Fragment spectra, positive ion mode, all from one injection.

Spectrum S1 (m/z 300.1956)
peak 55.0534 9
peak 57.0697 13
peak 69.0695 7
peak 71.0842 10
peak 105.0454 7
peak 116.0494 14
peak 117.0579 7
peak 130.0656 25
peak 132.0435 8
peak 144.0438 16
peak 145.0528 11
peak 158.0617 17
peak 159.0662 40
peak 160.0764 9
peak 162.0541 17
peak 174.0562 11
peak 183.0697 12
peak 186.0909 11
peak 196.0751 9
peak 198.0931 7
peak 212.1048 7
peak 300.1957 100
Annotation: Ion formula C19H26NO2+; adduct and structure open. A better scan would help confirm this. It comes off at 14.6 min.

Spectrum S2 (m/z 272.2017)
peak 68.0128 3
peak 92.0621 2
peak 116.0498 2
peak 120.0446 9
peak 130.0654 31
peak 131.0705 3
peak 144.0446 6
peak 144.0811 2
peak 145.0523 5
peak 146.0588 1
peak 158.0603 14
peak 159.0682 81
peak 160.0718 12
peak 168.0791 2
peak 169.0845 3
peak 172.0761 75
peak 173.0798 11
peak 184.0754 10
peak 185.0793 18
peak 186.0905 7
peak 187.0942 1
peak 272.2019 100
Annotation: [M+H]+ of C18H25NO, probably 2-Nonylquinolin-4(1h)-One, CCCCCCCCCc1cc(=O)c2ccccc2[nH]1. Class: Quinolines and derivatives. It comes off at 14.8 min.
Possible structures for C18H25NO [M+H]+ (probability): 2-Nonylquinolin-4(1h)-One, CCCCCCCCCc1cc(=O)c2ccccc2[nH]1 0.75; other 0.25
Fragment ions: 272.2019: precursor; 172.0761: C11H10NO+; 159.0682: C10H9NO+•; 158.0603: C10H8NO+; 144.0446: C9H6NO+; 130.0654: C9H8N+; 120.0446: C7H6NO+

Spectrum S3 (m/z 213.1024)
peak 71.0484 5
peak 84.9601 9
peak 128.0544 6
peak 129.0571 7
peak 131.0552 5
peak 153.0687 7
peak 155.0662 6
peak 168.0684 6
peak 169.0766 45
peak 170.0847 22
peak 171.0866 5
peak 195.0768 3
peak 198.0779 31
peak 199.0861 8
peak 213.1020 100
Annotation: Ion C13H13N2O+, likely [M+H]+ of C13H12N2O; structure open. A better scan would help confirm this. It comes off at 14.6 min.
Possible structures for C13H12N2O [M+H]+ (probability): Harmine, COc1ccc2c(c1)[nH]c1c(C)nccc12 0.39; 6-Methoxyharman, COc1ccc2[nH]c3c(C)nccc3c2c1 0.12; 7-methoxy-1-methyl-2H-pyrido[3,4-b]indole, COc1ccc2c3cc[nH]c(C)c-3nc2c1 0.03; other 0.46
Fragment ions: 213.1020: precursor; 199.0861: C12H11N2O+ loss of CH2; 170.0847: C11H10N2+•; 169.0766: C11H9N2+ loss of C2H4O; 168.0684: C11H8N2+•; 129.0571: C9H7N+•; 71.0484: C4H7O+

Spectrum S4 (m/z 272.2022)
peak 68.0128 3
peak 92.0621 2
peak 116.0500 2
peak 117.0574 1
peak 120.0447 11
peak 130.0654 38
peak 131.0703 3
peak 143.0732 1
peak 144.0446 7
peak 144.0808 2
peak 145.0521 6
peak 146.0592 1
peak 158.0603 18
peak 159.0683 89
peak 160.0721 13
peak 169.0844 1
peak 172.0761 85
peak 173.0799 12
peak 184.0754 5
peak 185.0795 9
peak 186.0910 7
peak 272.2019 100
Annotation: [M+H]+ of C18H25NO, probably 2-Nonylquinolin-4(1h)-One, CCCCCCCCCc1cc(=O)c2ccccc2[nH]1. Class: Quinolines and derivatives. It comes off at 14.8 min.
Possible structures for C18H25NO [M+H]+ (probability): 2-Nonylquinolin-4(1h)-One, CCCCCCCCCc1cc(=O)c2ccccc2[nH]1 0.75; other 0.25
Fragment ions: 272.2019: precursor; 186.0910: C12H12NO+ loss of C6H14; 172.0761: C11H10NO+; 159.0683: C10H9NO+•; 158.0603: C10H8NO+; 144.0446: C9H6NO+; 130.0654: C9H8N+; 120.0447: C7H6NO+

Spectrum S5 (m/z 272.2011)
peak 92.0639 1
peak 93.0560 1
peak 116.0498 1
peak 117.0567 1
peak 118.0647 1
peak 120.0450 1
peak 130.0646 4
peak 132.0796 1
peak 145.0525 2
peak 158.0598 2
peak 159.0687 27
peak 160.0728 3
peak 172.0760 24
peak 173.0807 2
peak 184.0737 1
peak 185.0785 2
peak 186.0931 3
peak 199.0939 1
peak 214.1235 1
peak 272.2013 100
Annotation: [M+H]+ of C18H25NO, probably 2-Nonylquinolin-4(1h)-One, CCCCCCCCCc1cc(=O)c2ccccc2[nH]1. Class: Quinolines and derivatives. It comes off at 14.7 min.
Possible structures for C18H25NO [M+H]+ (probability): 2-Nonylquinolin-4(1h)-One, CCCCCCCCCc1cc(=O)c2ccccc2[nH]1 0.74; other 0.26
Fragment ions: 272.2013: precursor; 172.0760: C11H10NO+; 159.0687: C10H9NO+•; 158.0598: C10H8NO+; 130.0646: C9H8N+; 120.0450: C7H6NO+

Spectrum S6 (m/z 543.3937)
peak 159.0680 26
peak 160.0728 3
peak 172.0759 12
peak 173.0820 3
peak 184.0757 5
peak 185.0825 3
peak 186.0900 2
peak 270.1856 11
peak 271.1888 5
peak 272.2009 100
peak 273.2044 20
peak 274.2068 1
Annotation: Tentative composition C36H51N2O2+. It comes off at 14.8 min.
Fragment ions: 272.2009: C18H26NO+; 270.1856: C18H24NO+; 184.0757: C12H10NO+; 172.0759: C11H10NO+; 159.0680: C10H9NO+•

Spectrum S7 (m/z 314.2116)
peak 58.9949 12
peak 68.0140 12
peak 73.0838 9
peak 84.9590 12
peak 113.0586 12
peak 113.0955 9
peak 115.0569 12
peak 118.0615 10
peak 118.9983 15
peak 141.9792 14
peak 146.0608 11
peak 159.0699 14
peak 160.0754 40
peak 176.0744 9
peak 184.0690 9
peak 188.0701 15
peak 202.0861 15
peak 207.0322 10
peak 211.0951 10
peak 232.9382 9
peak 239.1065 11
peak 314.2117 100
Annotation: Tentative composition C20H28NO2+. It comes off at 14.7 min.

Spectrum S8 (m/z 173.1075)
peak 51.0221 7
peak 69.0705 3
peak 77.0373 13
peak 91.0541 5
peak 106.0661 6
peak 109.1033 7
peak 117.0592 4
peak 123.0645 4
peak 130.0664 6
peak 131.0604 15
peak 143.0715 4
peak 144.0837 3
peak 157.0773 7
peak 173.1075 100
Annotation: Ion formula C11H13N2+; adduct and structure open. It comes off at 14.7 min.

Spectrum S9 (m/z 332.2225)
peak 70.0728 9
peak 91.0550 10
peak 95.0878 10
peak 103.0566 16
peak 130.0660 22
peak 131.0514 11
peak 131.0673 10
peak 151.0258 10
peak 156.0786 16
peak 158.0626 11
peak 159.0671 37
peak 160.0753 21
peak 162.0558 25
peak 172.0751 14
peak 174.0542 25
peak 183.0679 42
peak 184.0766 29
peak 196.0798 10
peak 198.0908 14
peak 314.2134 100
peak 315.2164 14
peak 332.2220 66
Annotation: Tentative composition C20H30NO3+. It comes off at 14.7 min.

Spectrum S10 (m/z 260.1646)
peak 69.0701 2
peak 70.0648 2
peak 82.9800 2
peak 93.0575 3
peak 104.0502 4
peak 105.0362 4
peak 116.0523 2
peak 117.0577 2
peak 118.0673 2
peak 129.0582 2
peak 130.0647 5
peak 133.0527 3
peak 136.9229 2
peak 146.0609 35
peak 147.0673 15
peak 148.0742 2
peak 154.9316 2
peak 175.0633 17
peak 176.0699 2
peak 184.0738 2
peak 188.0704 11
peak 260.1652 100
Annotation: Tentatively 2-heptyl-3-hydroxy-4(1H)-Quinolone, CCCCCCCc1nc2ccccc2c(O)c1O (C16H21NO2, [M+H]+). Class: Quinolines and derivatives. It comes off at 14.8 min.
Possible structures for C16H21NO2 [M+H]+ (probability): 2-heptyl-3-hydroxy-4(1H)-Quinolone, CCCCCCCc1nc2ccccc2c(O)c1O 0.70; other 0.30
Fragment ions: 260.1652: precursor; 188.0704: C11H10NO2+ loss of C5H12; 176.0699: C10H10NO2+ loss of C6H12; 175.0633: C10H9NO2+•; 147.0673: C9H9NO+•; 146.0609: C9H8NO+; 130.0647: C9H8N+; 104.0502: C7H6N+; 70.0648: C4H8N+; 69.0701: C5H9+

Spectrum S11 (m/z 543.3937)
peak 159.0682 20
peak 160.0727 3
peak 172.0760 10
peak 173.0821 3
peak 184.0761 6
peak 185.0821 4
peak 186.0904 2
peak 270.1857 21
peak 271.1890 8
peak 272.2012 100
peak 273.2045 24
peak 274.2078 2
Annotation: Tentative composition C36H51N2O2+. It comes off at 14.8 min.
Fragment ions: 272.2012: C18H26NO+; 270.1857: C18H24NO+; 184.0761: C12H10NO+; 172.0760: C11H10NO+; 159.0682: C10H9NO+•

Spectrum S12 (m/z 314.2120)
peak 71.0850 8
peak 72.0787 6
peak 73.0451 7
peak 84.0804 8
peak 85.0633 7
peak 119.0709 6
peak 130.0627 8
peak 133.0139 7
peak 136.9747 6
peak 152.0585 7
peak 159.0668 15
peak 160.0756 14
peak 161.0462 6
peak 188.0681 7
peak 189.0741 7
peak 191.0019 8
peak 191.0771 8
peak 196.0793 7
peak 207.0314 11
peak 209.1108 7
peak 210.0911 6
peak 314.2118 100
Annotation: Tentative composition C20H28NO2+. A better scan would help confirm this. It comes off at 14.7 min.

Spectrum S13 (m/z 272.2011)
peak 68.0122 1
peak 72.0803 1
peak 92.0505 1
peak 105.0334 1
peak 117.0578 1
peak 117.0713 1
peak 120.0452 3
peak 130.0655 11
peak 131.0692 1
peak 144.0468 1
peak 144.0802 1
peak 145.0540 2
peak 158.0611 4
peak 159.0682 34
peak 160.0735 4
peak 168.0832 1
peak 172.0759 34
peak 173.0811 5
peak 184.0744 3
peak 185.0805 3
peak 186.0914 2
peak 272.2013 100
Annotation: [M+H]+ of C18H25NO, probably 2-Nonylquinolin-4(1h)-One, CCCCCCCCCc1cc(=O)c2ccccc2[nH]1. Class: Quinolines and derivatives. It comes off at 14.6 min.
Possible structures for C18H25NO [M+H]+ (probability): 2-Nonylquinolin-4(1h)-One, CCCCCCCCCc1cc(=O)c2ccccc2[nH]1 0.75; other 0.25
Fragment ions: 272.2013: precursor; 186.0914: C12H12NO+ loss of C6H14; 172.0759: C11H10NO+; 159.0682: C10H9NO+•; 158.0611: C10H8NO+; 130.0655: C9H8N+; 120.0452: C7H6NO+; 105.0334: C7H5O+

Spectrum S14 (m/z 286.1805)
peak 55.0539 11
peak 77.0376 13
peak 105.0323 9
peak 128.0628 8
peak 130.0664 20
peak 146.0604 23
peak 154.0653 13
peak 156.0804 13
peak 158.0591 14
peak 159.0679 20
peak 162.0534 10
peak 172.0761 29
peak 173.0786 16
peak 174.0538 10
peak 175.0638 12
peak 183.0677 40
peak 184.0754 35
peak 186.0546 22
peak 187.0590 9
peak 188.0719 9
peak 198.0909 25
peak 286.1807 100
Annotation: Ranked ion formulas (unconfirmed): C18H24NO2+ (58% of fragment height). If right, neutral C18H23NO2, [M+H]+. Under C18H24NO2+: assigned ions: 198.0909 C13H12NO+, 186.0546 C11H8NO2+, 184.0754 C12H10NO+, 172.0761 C11H10NO+, 156.0804 C11H10N+, 154.0653 C11H8N+, 146.0604 C9H8NO+, 55.0539 C4H7+. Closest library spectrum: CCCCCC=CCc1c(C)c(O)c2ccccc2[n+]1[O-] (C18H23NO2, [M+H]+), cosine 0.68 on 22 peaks; too weak to name it. It comes off at 14.6 min.

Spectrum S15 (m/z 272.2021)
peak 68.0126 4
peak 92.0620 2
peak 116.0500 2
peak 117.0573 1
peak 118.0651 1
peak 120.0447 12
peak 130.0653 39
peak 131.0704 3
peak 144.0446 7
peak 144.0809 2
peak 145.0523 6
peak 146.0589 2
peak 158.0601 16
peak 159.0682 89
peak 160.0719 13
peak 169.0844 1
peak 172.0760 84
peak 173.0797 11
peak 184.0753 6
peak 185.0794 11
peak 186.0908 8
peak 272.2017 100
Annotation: [M+H]+ of C18H25NO, probably 2-Nonylquinolin-4(1h)-One, CCCCCCCCCc1cc(=O)c2ccccc2[nH]1. Class: Quinolines and derivatives. It comes off at 14.8 min.
Possible structures for C18H25NO [M+H]+ (probability): 2-Nonylquinolin-4(1h)-One, CCCCCCCCCc1cc(=O)c2ccccc2[nH]1 0.75; other 0.25
Fragment ions: 272.2017: precursor; 186.0908: C12H12NO+ loss of C6H14; 172.0760: C11H10NO+; 159.0682: C10H9NO+•; 158.0601: C10H8NO+; 144.0446: C9H6NO+; 130.0653: C9H8N+; 120.0447: C7H6NO+; 68.0126: C3H2NO+

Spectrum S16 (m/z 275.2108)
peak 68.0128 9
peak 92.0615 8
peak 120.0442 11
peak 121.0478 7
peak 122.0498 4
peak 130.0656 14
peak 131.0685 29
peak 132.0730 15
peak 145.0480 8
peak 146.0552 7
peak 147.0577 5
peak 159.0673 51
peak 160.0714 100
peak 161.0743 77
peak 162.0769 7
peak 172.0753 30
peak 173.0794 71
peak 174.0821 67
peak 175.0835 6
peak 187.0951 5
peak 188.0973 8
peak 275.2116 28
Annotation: Small ions: 130.0656 C9H8N+, 68.0128 C3H2NO+. It comes off at 14.8 min.

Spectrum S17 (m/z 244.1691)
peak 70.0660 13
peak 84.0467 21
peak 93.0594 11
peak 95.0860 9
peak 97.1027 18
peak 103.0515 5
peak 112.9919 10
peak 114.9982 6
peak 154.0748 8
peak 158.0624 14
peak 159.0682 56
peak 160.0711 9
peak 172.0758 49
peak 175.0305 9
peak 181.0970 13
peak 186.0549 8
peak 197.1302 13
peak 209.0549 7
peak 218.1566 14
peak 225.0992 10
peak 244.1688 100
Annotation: [M+H]+ of C16H21NO; a weak lead is HHQ, CCCCCCCc1cc(=O)c2ccccc2[nH]1 or something close to it. It comes off at 14.7 min.

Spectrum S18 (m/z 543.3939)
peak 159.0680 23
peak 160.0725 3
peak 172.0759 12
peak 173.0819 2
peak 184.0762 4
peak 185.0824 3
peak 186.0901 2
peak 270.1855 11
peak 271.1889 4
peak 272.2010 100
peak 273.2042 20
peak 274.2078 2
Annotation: Tentative composition C36H51N2O2+. It comes off at 14.8 min.
Fragment ions: 272.2010: C18H26NO+; 270.1855: C18H24NO+; 184.0762: C12H10NO+; 172.0759: C11H10NO+; 159.0680: C10H9NO+•

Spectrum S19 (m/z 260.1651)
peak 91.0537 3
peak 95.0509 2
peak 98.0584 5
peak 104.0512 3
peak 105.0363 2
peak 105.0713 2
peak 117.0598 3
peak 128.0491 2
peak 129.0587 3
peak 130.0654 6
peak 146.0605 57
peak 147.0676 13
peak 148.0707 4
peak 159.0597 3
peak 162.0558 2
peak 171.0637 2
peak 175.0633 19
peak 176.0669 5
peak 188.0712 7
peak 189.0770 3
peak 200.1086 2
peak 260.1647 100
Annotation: Tentatively 2-heptyl-3-hydroxy-4(1H)-Quinolone, CCCCCCCc1nc2ccccc2c(O)c1O (C16H21NO2, [M+H]+). Class: Quinolines and derivatives. It comes off at 14.8 min.
Possible structures for C16H21NO2 [M+H]+ (probability): 2-heptyl-3-hydroxy-4(1H)-Quinolone, CCCCCCCc1nc2ccccc2c(O)c1O 0.69; other 0.31
Fragment ions: 260.1647: precursor; 188.0712: C11H10NO2+ loss of C5H12; 175.0633: C10H9NO2+•; 147.0676: C9H9NO+•; 146.0605: C9H8NO+; 130.0654: C9H8N+; 128.0491: C9H6N+; 91.0537: C7H7+

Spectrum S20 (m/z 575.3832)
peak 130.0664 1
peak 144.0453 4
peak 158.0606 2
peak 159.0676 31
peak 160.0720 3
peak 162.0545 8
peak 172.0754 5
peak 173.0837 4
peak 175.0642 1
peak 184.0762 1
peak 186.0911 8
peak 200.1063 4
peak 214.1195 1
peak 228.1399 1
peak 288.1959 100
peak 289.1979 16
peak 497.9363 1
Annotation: Tentative composition C36H51N2O4+. Another ion of the same compound would help confirm this. It comes off at 14.8 min.
Fragment ions: 288.1959: C18H26NO2+; 200.1063: C13H14NO+; 186.0911: C12H12NO+; 172.0754: C11H10NO+; 162.0545: C9H8NO2+; 159.0676: C10H9NO+•; 144.0453: C9H6NO+

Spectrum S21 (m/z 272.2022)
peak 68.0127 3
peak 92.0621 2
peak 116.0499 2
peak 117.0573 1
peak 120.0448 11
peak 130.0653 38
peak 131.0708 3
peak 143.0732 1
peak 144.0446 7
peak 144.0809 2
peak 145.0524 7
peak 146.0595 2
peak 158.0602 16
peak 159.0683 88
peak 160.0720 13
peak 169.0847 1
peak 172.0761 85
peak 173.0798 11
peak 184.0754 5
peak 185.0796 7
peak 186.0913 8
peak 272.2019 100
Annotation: [M+H]+ of C18H25NO, probably 2-Nonylquinolin-4(1h)-One, CCCCCCCCCc1cc(=O)c2ccccc2[nH]1. Class: Quinolines and derivatives. It comes off at 14.8 min.
Possible structures for C18H25NO [M+H]+ (probability): 2-Nonylquinolin-4(1h)-One, CCCCCCCCCc1cc(=O)c2ccccc2[nH]1 0.75; other 0.25
Fragment ions: 272.2019: precursor; 186.0913: C12H12NO+ loss of C6H14; 172.0761: C11H10NO+; 159.0683: C10H9NO+•; 158.0602: C10H8NO+; 144.0446: C9H6NO+; 130.0653: C9H8N+; 120.0448: C7H6NO+

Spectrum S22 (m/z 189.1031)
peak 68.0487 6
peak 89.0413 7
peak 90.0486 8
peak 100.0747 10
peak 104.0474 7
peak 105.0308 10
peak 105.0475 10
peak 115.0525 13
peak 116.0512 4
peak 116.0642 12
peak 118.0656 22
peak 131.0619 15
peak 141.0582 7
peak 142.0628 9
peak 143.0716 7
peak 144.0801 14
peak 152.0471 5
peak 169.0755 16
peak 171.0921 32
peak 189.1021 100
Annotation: Neutral losses: H2O to 171.0921. Small ions: 171.0921 C11H11N2+, 118.0656 C8H8N+. It comes off at 14.8 min.

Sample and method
Source: Pseudomonas aeruginosa
Mass spectrometer: timsTOF Pro
Medium: LB medium
Time: grown to OD600 about 2
Method: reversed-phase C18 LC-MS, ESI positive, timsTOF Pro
Extract: methanol
Material: bacterial cell pellet
Strain: isolate MHH17704
Dataset: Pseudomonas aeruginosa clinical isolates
